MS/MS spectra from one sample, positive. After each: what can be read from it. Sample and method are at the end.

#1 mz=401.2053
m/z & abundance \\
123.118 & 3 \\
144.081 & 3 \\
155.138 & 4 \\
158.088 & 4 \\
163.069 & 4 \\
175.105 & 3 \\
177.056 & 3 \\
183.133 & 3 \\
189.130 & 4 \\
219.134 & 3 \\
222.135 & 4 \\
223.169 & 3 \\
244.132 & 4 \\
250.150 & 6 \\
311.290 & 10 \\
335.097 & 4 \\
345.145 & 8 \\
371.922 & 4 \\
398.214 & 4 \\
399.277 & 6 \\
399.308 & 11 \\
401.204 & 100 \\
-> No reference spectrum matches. No confident formula. Precursor loses C4H8 to 345.145. Small ions: 144.081 C10H10N+. RT = 260 s

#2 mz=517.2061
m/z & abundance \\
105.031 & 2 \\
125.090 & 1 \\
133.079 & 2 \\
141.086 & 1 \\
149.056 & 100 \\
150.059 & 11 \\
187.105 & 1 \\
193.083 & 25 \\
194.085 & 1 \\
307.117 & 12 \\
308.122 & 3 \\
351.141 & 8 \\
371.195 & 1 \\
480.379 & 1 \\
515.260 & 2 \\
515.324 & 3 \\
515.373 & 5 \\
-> Tentative composition C27H33O10+. This ion alone may not settle the call. Much of the strong signal is not assigned to this ion. RT = 262 s

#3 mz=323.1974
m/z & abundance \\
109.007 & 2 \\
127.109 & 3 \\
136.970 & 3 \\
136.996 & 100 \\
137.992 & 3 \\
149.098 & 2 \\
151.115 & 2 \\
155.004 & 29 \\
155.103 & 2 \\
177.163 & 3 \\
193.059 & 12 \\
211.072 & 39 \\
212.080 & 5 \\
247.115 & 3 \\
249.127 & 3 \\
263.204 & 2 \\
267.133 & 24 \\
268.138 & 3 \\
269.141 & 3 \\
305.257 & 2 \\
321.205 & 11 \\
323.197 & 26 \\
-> Tentative composition C15H32O5P+. A better scan would help confirm this. Much of the strong signal is not assigned to this ion. RT = 264 s

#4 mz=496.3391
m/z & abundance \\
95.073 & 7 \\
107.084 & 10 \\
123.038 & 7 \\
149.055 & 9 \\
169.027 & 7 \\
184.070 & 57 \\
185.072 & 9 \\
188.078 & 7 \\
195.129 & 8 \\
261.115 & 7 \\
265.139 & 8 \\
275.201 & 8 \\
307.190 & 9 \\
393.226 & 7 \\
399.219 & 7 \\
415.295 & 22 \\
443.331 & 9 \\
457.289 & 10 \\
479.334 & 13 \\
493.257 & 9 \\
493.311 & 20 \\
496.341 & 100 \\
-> Composition C24H51NO7P+; not identified further. A better scan would help confirm this. RT = 264 s

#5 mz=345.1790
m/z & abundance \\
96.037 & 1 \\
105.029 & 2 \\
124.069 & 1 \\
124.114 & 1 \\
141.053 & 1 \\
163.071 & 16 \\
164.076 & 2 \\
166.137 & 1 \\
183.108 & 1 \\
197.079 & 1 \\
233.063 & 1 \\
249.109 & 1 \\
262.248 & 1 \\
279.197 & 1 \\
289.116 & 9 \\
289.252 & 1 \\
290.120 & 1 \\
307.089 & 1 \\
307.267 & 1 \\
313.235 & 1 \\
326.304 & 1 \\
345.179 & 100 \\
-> C19H25N2O4+; most likely C19H24N2O4 as [M+H]+. No structure assigned. A better scan would help confirm this. RT = 264 s.
Fragment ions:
105.029 C2H5N2O3+
141.053 C7H9O3+
163.071 C5H11N2O4+
197.079 C10H13O4+
249.109 C14H17O4+
289.116 C15H17N2O4+
345.179 C19H25N2O4+ (precursor)

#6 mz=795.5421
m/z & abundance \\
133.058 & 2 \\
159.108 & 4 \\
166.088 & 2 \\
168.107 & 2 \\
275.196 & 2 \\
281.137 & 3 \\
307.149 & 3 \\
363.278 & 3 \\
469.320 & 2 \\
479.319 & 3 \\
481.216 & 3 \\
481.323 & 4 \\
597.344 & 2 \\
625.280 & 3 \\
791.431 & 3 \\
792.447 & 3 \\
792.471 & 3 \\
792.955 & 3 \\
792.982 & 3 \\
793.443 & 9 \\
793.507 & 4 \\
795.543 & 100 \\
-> Tentative composition C39H80NaO14+. This ion alone may not settle the call. RT = 265 s

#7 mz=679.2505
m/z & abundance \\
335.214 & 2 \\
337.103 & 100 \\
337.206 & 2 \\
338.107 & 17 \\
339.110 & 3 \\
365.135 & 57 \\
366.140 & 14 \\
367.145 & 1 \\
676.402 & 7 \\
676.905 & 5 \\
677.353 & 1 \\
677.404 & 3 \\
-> Tentative composition C38H40NaO10+. This ion alone may not settle the call. RT = 268 s

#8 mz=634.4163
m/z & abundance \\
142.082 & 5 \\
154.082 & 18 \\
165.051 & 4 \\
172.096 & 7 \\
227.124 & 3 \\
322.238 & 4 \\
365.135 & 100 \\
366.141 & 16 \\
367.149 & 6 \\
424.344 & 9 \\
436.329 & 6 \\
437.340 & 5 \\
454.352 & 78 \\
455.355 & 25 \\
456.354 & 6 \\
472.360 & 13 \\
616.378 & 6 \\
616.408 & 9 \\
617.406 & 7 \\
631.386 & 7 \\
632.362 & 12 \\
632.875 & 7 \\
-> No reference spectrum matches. No confident formula. Precursor loses C6H10O5 to 472.360, C6H12O6 to 454.352. RT = 268 s

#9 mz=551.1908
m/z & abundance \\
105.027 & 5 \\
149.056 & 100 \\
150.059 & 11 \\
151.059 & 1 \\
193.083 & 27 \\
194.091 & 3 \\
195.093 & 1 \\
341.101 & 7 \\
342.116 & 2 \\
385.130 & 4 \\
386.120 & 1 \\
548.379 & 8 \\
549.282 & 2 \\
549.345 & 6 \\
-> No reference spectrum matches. Tentative formulas, best first: C22H35N2O12S+ (score 0.09, explains 83%). RT = 270 s

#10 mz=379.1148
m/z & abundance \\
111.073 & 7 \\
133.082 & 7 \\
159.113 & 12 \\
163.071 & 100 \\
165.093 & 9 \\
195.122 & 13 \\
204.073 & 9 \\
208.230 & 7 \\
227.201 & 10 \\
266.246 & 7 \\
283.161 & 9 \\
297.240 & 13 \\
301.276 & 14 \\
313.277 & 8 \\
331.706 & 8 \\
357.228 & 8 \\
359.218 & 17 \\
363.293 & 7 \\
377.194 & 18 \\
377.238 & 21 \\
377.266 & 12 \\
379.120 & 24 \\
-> Tentative composition C20H20NaO6+. RT = 271 s

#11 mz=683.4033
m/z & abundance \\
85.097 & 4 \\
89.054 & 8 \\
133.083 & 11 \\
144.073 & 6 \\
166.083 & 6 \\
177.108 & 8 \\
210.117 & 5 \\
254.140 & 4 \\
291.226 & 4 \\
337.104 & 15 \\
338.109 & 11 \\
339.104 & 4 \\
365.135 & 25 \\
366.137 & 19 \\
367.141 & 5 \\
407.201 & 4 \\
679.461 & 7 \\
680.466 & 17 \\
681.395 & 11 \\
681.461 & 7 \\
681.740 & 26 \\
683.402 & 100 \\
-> Tentative composition C42H55N2O6+. This ion alone may not settle the call. RT = 271 s

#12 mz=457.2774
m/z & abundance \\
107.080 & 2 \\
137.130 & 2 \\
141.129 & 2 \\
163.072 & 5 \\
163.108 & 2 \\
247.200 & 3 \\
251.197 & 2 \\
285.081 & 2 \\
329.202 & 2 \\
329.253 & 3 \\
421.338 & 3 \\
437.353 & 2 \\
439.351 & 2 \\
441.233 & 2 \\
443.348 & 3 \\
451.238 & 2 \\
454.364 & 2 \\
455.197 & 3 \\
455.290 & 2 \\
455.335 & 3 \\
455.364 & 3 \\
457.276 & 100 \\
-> Tentative composition C22H42NaO8+. This ion alone may not settle the call. RT = 271 s

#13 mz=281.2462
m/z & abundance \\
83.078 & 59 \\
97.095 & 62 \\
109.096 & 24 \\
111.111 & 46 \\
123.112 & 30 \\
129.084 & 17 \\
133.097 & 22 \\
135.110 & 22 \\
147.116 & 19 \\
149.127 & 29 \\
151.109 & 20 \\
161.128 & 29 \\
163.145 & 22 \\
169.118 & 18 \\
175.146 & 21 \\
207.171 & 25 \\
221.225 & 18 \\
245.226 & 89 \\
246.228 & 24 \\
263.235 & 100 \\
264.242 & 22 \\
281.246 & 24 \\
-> Composition C18H33O2+; not identified further. Much of the strong signal is not assigned to this ion. RT = 272 s

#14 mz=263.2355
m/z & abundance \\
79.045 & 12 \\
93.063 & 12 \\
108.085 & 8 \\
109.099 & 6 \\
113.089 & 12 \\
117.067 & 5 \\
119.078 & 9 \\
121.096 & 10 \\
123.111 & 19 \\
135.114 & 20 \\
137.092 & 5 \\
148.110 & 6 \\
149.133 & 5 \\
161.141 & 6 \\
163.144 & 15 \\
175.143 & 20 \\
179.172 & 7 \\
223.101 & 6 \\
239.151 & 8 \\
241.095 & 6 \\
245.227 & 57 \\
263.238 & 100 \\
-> Composition C18H31O+; not identified further. RT = 272 s

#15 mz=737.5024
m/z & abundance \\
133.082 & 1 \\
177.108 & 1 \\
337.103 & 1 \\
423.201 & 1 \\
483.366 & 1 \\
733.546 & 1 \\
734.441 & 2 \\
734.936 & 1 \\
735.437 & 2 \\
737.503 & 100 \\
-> Tentative composition C36H74NaO13+. A better scan would help confirm this. RT = 280 s

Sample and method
Sample origin: Homo sapiens
Acquired on: maXis
Sample: clinical group: healthy; material: skin
Dataset: DrugMetabolism
